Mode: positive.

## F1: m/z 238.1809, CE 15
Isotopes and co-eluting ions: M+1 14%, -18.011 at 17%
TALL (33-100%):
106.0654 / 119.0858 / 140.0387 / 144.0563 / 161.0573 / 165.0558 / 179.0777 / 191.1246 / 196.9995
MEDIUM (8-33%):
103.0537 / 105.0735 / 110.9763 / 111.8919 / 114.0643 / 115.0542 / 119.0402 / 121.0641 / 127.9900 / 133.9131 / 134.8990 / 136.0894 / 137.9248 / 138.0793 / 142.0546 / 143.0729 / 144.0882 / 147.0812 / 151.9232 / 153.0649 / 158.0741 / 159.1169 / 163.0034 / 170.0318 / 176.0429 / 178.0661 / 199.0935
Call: Tentative composition C14H24NO2+. This scan alone may not settle the call. Much of the strong signal is not assigned to this ion. It comes off at 3.8 min.

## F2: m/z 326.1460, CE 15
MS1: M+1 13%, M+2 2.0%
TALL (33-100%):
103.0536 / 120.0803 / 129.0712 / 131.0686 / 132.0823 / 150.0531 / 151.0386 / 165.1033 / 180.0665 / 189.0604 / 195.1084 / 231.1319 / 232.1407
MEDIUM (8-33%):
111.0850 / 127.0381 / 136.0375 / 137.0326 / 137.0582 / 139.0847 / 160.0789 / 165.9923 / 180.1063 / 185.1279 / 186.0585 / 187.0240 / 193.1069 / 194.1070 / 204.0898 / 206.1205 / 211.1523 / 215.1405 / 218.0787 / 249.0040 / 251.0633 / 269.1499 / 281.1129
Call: Neutral losses: C2H8NO4P to 185.1279. No confident formula. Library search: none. It comes off at 1.8 min.

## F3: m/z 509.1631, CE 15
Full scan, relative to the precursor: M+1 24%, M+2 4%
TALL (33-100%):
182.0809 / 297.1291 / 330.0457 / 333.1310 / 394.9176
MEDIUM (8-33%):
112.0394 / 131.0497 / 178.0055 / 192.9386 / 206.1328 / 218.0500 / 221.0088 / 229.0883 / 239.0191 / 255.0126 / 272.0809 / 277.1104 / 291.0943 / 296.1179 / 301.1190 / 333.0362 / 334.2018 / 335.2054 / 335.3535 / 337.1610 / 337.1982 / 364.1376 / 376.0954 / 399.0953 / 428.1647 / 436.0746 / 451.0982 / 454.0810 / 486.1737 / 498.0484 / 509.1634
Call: Neutral losses: C6H8O6 to 333.1310. Small ions: 112.0394 C5H6NO2+. No confident formula. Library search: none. It comes off at 5.3 min.

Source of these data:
Mass spectrometer: Waters SYNAPT G2-S
